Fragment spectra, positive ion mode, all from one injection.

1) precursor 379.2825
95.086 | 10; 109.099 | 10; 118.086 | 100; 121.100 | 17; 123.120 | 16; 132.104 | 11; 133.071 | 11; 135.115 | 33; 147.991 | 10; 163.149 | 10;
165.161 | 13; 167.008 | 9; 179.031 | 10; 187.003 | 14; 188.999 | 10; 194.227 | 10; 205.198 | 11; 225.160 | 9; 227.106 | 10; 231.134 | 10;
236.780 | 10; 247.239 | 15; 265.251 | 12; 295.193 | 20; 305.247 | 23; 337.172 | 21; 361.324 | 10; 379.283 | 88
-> Mass differences fit C5H8O4 to 247.239. Small ions: 163.149 C12H19+, 118.086 C5H12NO2+, 95.086 C7H11+. It comes off at 12.3 min.

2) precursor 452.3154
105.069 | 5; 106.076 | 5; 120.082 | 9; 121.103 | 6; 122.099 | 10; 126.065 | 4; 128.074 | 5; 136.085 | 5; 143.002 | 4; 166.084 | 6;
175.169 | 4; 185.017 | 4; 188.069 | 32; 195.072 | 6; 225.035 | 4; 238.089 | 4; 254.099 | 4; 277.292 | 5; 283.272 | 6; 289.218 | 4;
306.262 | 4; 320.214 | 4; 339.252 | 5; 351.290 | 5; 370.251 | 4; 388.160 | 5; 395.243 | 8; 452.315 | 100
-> Ion formula probably C27H43NNaO3+. This ion alone may not settle the call. It comes off at 12.4 min.

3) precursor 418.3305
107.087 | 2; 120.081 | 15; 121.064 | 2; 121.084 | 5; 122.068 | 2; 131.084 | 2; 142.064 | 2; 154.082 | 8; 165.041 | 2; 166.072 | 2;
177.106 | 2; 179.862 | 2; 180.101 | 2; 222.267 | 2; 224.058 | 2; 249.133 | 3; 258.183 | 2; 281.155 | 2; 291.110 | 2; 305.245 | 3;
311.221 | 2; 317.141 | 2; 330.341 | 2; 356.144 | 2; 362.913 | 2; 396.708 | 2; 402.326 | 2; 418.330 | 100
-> Ion formula probably C24H45NNaO3+. This ion alone may not settle the call. It comes off at 12.4 min.

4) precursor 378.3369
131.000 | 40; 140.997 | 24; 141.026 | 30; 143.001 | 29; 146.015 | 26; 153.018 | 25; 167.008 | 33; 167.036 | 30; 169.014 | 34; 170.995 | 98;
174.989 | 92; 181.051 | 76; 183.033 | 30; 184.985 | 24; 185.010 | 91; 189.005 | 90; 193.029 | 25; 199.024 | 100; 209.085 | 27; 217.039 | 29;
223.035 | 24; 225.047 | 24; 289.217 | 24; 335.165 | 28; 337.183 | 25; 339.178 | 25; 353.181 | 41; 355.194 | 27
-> Ion formula probably C24H44NO2+. This ion alone may not settle the call. Much of the strong signal is not assigned to this ion. It comes off at 12.5 min.

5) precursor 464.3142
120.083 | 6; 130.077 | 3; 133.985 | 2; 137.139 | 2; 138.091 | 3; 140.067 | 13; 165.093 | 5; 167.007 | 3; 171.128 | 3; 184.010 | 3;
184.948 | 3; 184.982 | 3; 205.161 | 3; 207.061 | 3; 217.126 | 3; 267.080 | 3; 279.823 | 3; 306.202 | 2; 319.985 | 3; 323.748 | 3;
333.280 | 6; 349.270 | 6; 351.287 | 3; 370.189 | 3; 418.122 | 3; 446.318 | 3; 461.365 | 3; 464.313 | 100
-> Ion formula probably C28H43NNaO3+. This ion alone may not settle the call. It comes off at 12.6 min.

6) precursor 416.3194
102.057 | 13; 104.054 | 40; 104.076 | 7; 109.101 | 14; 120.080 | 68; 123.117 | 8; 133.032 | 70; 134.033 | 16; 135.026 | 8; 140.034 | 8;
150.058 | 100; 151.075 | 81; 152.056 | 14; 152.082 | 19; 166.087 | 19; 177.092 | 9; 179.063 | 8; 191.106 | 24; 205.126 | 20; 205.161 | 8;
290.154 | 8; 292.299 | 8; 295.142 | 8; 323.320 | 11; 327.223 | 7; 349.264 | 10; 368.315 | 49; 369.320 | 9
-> [M+H]+ of C23H45NO3S; probably N-Stearoyl Methionine, CCCCCCCCCCCCCCCCCC(=O)NC(CCSC)C(=O)O or a near isomer. Class: Carboxylic acids and derivatives. It comes off at 12.7 min.
Assigned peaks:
104.054: C4H10NS+
109.101: C8H13+
120.080: C8H10N+
123.117: C9H15+
133.032: C5H9O2S+
135.026: C8H7S+
150.058: C5H12NO2S+
151.075: C9H11O2+
166.087: C9H12NO2+
177.092: C11H13O2+
191.106: C12H15O2+
205.126: C10H21O2S+
205.161: C11H25OS+
292.299: C20H38N+ (C3H8O3S lost)
368.315: C22H42NO3+ (CH4S lost)
Structure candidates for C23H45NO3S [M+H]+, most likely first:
N-Stearoyl Methionine, CCCCCCCCCCCCCCCCCC(=O)NC(CCSC)C(=O)O (0.78)
not listed (0.22)

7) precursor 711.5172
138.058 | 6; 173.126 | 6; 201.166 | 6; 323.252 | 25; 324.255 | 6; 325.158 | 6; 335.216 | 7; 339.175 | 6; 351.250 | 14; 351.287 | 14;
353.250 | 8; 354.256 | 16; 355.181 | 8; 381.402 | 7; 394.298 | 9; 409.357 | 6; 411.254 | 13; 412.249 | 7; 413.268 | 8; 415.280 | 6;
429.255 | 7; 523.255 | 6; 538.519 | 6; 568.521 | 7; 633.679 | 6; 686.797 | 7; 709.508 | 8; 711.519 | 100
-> Ion formula probably C42H72NaO7+. This ion alone may not settle the call. It comes off at 12.7 min.

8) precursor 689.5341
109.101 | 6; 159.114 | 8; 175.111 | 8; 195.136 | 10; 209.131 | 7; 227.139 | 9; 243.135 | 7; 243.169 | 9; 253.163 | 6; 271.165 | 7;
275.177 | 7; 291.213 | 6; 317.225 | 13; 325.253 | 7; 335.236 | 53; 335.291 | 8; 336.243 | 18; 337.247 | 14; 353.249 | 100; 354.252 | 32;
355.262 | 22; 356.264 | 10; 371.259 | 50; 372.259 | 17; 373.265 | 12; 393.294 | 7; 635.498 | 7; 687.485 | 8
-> Ion formula probably C42H73O7+. Class: Steroids and steroid derivatives. It comes off at 12.7 min.
Assigned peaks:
109.101: C8H13+
175.111: C12H15O+
195.136: C12H19O2+
209.131: C16H17+
253.163: C11H25O6+
275.177: C21H23+
291.213: C22H27+
317.225: C24H29+
325.253: C23H33O+
335.236: C24H31O+
335.291: C22H39O2+
353.249: C24H33O2+
355.262: C24H35O2+
371.259: C24H35O3+
635.498: C42H67O4+ (3 H2O lost)

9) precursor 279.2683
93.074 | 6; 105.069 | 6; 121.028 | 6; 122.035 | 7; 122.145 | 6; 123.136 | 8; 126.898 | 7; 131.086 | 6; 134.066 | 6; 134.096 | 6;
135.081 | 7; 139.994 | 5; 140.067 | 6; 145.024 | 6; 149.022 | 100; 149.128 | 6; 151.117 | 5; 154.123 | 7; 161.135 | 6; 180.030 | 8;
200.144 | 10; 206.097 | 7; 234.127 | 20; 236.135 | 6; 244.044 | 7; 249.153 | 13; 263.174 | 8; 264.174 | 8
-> No annotation. It comes off at 12.8 min.

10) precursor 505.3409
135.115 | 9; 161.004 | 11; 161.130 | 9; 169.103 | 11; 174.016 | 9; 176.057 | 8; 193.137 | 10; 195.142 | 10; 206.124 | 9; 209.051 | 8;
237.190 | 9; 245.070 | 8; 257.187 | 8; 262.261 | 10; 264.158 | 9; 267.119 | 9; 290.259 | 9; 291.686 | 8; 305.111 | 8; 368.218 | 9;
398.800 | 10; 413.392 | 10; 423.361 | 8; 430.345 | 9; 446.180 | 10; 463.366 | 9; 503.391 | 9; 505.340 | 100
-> Ion formula C30H46N2NaO3+; adduct and structure open. This ion alone may not settle the call. It comes off at 12.8 min.

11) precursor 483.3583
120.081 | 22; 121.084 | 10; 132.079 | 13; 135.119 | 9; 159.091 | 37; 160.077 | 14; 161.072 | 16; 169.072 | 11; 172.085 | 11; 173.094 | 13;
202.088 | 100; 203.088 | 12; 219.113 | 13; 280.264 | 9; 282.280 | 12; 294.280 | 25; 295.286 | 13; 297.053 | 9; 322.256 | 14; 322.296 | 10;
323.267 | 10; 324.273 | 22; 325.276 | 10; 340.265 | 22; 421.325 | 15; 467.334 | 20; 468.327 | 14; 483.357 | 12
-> C30H47N2O3+; most likely C30H46N2O3 as [M+H]+. No structure assigned. Class: Carboxylic acids and derivatives. It comes off at 12.9 min.
Assigned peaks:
120.081: C8H10N+
132.079: C9H10N+
159.091: C10H11N2+
160.077: C10H10NO+
161.072: C9H9N2O+
202.088: C12H12NO2+
219.113: C12H15N2O2+
280.264: C18H34NO+
282.280: C18H36NO+
294.280: C19H36NO+ (C11H11NO2 lost)
323.267: C19H35N2O2+ (C11H12O lost)
340.265: C23H34NO+ (C7H13NO2 lost)
421.325: C28H41N2O+ (C2H6O2 lost)
483.357: C30H47N2O3+ precursor

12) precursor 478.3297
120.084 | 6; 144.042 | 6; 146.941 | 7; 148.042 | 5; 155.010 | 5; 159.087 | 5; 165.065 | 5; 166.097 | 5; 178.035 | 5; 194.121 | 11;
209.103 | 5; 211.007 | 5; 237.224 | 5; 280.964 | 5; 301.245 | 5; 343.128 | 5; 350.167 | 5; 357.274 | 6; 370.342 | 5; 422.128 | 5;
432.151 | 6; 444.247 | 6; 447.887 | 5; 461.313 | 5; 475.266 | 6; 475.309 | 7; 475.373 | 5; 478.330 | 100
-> Ion formula C29H45NNaO3+; adduct and structure open. This ion alone may not settle the call. It comes off at 12.9 min.

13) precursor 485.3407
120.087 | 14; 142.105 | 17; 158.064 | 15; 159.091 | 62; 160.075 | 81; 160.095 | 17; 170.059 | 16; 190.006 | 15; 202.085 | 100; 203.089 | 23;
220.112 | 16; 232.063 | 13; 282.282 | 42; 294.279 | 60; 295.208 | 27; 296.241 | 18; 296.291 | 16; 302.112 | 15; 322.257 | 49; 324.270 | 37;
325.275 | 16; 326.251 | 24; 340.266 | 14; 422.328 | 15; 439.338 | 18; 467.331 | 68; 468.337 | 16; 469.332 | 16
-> Mass differences fit H2O to 467.331. Tentative formulas, best first: C26H49N2O4S+, score 0.56. If right, neutral C26H48N2O4S, [M+H]+. Under C26H49N2O4S+: assigned ions: 467.331 C26H47N2O3S+, 439.338 C25H47N2O2S+, 340.266 C20H38NOS+, 326.251 C19H36NOS+, 322.257 C20H36NS+, 296.241 C18H34NS+, 295.208 C18H31OS+, 294.279 C19H36NO+, 232.063 C9H14NO4S+, 220.112 C16H14N+, 202.085 C12H12NO2+, 170.059 C11H8NO+, 160.075 C10H10NO+, 159.091 C10H11N2+, 158.064 C7H12NOS+. It comes off at 12.9 min.

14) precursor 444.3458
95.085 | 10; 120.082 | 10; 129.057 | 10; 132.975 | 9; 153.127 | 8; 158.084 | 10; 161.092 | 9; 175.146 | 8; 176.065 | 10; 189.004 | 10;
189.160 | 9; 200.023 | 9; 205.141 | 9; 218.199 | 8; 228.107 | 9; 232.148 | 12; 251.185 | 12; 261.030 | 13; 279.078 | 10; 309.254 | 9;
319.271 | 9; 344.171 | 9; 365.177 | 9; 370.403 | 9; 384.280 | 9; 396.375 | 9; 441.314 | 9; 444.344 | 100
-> Ion formula C28H46NO3+; adduct and structure open. This scan alone may not settle the call. It comes off at 13.0 min.

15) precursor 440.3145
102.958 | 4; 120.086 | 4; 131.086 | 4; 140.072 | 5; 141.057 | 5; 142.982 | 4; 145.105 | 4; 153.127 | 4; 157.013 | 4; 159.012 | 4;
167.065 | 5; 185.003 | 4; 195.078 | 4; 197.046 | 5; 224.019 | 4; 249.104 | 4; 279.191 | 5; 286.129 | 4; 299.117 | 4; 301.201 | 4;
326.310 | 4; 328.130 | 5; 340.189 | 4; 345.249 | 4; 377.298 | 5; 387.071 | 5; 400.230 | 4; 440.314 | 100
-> Ion formula C26H43NNaO3+; adduct and structure open. This ion alone may not settle the call. It comes off at 13.0 min.

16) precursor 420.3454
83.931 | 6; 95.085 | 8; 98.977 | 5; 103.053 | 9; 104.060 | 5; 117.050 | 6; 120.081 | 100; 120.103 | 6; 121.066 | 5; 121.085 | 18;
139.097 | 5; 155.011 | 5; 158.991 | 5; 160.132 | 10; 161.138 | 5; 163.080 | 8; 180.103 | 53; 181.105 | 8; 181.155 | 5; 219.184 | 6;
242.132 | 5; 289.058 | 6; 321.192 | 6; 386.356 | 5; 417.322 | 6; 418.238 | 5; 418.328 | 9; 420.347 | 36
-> Ion formula probably C26H46NO3+. It comes off at 13.0 min.
Assigned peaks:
95.085: C7H11+
103.053: C8H7+
120.081: C8H10N+
120.103: C5H14NO2+
160.132: C8H18NO2+
180.103: C10H14NO2+
420.347: C26H46NO3+ precursor

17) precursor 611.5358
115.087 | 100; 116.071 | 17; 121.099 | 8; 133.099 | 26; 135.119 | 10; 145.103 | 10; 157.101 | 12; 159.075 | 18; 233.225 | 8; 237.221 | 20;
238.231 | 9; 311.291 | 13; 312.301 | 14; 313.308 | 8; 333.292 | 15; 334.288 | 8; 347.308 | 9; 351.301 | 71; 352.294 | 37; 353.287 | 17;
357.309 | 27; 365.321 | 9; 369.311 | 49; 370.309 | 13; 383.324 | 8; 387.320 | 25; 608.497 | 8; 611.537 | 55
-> C36H71N2O5+; most likely C36H70N2O5 as [M+H]+. No structure assigned. Class: Carboxylic acids and derivatives. It comes off at 13.1 min.
Assigned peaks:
115.087: C5H11N2O+
116.071: C5H10NO2+
157.101: C12H13+
233.225: C17H29+
237.221: C16H29O+
313.308: C20H41O2+
333.292: C21H37N2O+
351.301: C21H39N2O2+
357.309: C20H41N2O3+
369.311: C21H41N2O3+
383.324: C22H43N2O3+
387.320: C21H43N2O4+
611.537: C36H71N2O5+ precursor
Structure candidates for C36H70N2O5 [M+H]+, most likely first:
CCCCCCCCCCCCCC(CC(=O)NC(CCCN)C(=O)O)OC(=O)CCCCCCCCCCCC(C)C (in silico) (0.08)
CCCCCCCCCCCCCC(=O)OC(CCCCCCCC)CCCCCCCC(=O)NC(CCCN)C(=O)O (0.05)
CC(C)CCCCCCCCCCCC(=O)OC(CCCCCCCCCCC(C)C)CC(=O)NC(CCCN)C(=O)O (in silico) (0.03)
not listed (0.84)

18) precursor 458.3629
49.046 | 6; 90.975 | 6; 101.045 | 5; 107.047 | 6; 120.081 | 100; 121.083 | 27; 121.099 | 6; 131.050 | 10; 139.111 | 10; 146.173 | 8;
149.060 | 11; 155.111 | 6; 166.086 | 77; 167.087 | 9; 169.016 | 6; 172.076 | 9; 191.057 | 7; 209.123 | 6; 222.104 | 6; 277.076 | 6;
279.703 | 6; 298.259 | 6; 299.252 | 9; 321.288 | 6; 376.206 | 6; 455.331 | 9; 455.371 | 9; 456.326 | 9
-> Likely the lipid FA 20:1 amide of phenylalanine (C29H47NO3, [M+H]+). It comes off at 13.1 min.
Assigned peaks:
120.081: C8H10N+
131.050: C9H7O+
139.111: C9H15O+
149.060: C9H9O2+
166.086: C9H12NO2+
172.076: C11H10NO+

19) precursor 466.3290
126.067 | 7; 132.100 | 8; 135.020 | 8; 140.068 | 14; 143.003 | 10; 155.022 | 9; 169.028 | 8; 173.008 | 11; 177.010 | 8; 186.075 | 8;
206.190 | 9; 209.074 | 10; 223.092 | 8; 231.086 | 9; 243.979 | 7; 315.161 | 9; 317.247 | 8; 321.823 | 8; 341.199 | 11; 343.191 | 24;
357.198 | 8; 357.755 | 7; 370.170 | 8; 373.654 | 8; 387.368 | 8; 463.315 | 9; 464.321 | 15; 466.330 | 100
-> Ion formula C28H45NNaO3+; adduct and structure open. This ion alone may not settle the call. It comes off at 13.2 min.

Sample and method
Listed for the study as a whole: Homo sapiens, Rattus norvegicus
MS platform: maXis
Preparation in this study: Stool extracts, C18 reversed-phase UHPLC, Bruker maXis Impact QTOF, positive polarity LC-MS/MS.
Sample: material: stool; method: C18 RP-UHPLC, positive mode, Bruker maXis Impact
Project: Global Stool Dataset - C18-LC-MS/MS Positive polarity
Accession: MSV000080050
